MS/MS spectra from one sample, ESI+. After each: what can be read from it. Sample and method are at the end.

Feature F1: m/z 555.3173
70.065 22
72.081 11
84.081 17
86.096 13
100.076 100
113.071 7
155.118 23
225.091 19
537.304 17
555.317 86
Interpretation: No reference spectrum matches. Candidate ion formulas, none certain: C30H43N4O6+ 0.67. If right, neutral C30H42N4O6, [M+H]+. If C30H43N4O6+: fragments: 225.091 C15H13O2+, 155.118 C8H15N2O+, 113.071 C5H9N2O+, 100.076 C5H10NO+, 86.096 C5H12N+, 84.081 C5H10N+, 72.081 C4H10N+, 70.065 C4H8N+. Elutes at 3.6 min.

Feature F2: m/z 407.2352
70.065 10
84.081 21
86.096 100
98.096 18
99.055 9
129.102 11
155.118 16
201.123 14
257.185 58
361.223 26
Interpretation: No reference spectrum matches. Candidate ion formulas, none certain: C22H35N2O3S+ 0.24. Low-mass fragments fit 155.118 C8H15N2O+, 129.102 C6H13N2O+, 99.055 C4H7N2O+, 98.096 C6H12N+, 86.096 C5H12N+, 84.081 C5H10N+, 70.065 C4H8N+. Elutes at 3.6 min.

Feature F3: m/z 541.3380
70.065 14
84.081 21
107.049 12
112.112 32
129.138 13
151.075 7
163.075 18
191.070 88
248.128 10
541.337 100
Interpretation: Ion C30H45N4O5+, likely [M+H]+ of C30H44N4O5; structure open. Elutes at 3.6 min.
Peak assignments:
- 70.065: C4H8N+
- 84.081: C5H10N+
- 107.049: C7H7O+
- 112.112: C7H14N+
- 129.138: C7H17N2+
- 151.075: C9H11O2+
- 163.075: C10H11O2+
- 191.070: C11H11O3+
- 248.128: C14H18NO3+
- 541.337: C30H45N4O5+ (precursor)

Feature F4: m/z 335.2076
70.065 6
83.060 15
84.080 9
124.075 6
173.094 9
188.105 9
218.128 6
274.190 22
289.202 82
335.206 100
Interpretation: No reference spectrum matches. Candidate ion formulas, none certain: C17H27N4O3+ 0.78. If right, neutral C17H26N4O3, [M+H]+. If C17H27N4O3+: assigned ions: 289.202 C16H25N4O+, 274.190 C16H24N3O+, 218.128 C12H16N3O+, 124.075 C7H10NO+, 84.080 C5H10N+, 83.060 C4H7N2+, 70.065 C4H8N+. Mass differences fit CH2O2 to 289.202. Elutes at 3.6 min.

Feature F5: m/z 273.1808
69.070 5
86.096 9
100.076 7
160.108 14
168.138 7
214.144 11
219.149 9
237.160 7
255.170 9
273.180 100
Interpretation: Best ion formula, uncertain: C13H25N2O4+. Elutes at 3.6 min.
Peak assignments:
- 69.070: C5H9+
- 86.096: C5H12N+
- 100.076: C5H10NO+
- 168.138: C10H18NO+
- 214.144: C11H20NO3+ (loss of C2H5NO)
- 219.149: C13H19N2O+ (loss of 3 H2O)
- 237.160: C13H21N2O2+ (loss of 2 H2O)
- 255.170: C13H23N2O3+ (loss of H2O)
- 273.180: C13H25N2O4+ (precursor)

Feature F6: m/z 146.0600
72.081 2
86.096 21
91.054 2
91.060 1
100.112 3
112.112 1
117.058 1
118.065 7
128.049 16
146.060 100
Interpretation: The ion is C9H8NO+. Elutes at 3.7 min.

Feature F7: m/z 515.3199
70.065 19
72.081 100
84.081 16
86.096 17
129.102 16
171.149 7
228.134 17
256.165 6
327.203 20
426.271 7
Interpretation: Ion C23H43N6O7+, likely [M+H]+ of C23H42N6O7; structure open. Class: Carboxylic acids and derivatives. Elutes at 3.7 min.
Peak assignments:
- 70.065: C4H8N+
- 72.081: C4H10N+
- 84.081: C5H10N+
- 86.096: C5H12N+
- 129.102: C6H13N2O+
- 171.149: C9H19N2O+
- 228.134: C10H18N3O3+
- 256.165: C12H22N3O3+
- 327.203: C15H27N4O4+
- 426.271: C20H36N5O5+ (loss of C3H7NO2)
Candidates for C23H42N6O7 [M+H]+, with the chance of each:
- CC(NC(=O)C(NC(=O)C(C)NC(=O)CNC(=O)C(NC(=O)C(N)C(C)C)C(C)C)C(C)C)C(=O)O (in silico), p=0.13
- not listed, p=0.87

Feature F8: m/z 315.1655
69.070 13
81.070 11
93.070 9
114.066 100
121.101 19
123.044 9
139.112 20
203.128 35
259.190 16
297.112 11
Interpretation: Best ion formula, uncertain: C13H23N4O5+. The call may need more than this one scan. Elutes at 3.7 min.
Peak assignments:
- 69.070: C5H9+
- 81.070: C6H9+
- 93.070: C7H9+
- 114.066: C4H8N3O+
- 121.101: C9H13+
- 123.044: C7H7O2+
- 139.112: C9H15O+
- 203.128: C10H19O4+

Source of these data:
Source: Mus musculus
MS platform: Q Exactive
Study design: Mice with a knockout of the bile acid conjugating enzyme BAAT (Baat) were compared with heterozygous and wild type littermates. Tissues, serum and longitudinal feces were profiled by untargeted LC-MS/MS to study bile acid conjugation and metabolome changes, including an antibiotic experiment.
Extract: 70% methanol
Material: feces
Genotype: heterozygous Baat knockout
Data set: BAAT knockout mouse metabolome
